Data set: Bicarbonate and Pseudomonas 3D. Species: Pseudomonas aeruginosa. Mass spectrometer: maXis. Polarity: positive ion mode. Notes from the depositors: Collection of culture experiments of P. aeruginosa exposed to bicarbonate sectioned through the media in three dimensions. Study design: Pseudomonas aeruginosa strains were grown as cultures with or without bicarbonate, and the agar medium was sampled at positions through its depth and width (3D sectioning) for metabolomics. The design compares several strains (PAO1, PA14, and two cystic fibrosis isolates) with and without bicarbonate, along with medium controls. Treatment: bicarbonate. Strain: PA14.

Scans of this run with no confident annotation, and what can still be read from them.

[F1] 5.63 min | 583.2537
56.070 13
182.076 14 C4H12N3O5+
251.121 13
263.156 13 C18H19N2+
304.119 15 C16H18NO5+
328.137 13 C13H20N4O6+•
342.173 14 C23H22N2O+•
385.185 13 C20H25N4O4+ loss of C13H10O2
402.181 38 C24H24N3O3+ loss of C9H11NO3
436.819 15
481.778 14
523.237 15 C31H31N4O4+ loss of C2H4O2
541.804 13
583.257 100 C33H35N4O6+ (precursor)
Interpretation: Tentative composition C33H35N4O6+. Class: Tetrapyrroles and derivatives.
Chance of each structure for C33H34N4O6 [M+H]+: 11% C=Cc1c(C=C2NC(=O)C(CCC(=O)O)=C2C)[nH]c(C=c2[nH]c(=CC3=NC(=O)C(CCC(=O)O)=C3C)c(C)c2C=C)c1C | 4% C=CC1=C(C)C(=O)NC1=Cc1[nH]c(C=c2[nH]c(=CC3=NC(=O)C(C)=C3C=C)c(C)c2CCC(=O)O)c(CCC(=O)O)c1C | 4% C=Cc1c(C=c2[nH]c(=CC3=NC(=O)C(CCC(=O)O)=C3C)c(C)c2C=C)[nH]c(C=C2NC(=O)C(CCC(=O)O)=C2C)c1C | 4% C=CC1=C(C)C(=O)NC1=CC1=NC2=Cc3c(C)c(CCC(=O)O)c(C=C4NC(=O)C(C)=C4CCC(=O)O)n3CCC2=C1C | 77% none of these

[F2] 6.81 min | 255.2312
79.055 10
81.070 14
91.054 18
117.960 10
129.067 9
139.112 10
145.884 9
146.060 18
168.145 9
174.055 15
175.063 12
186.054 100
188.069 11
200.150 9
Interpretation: Low-mass fragments fit 139.112 C9H15O+, 81.070 C6H9+.

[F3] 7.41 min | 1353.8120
171.136 11
179.139 13
189.150 26
197.154 21 C12H21O2+
198.153 10
293.122 15 C12H21O8+
385.294 100 C22H41O5+
386.294 19 C29H38+•
403.155 11 C25H23O5+
439.175 18 C25H27O7+
440.188 11
495.344 11 C32H47O4+
531.354 18
699.409 10
Interpretation: Tentative composition C68H121O26+.

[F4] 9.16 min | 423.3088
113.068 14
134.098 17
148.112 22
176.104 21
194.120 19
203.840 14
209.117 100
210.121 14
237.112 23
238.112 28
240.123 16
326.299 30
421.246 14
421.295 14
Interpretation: Low-mass fragments fit 148.112 C10H14N+.
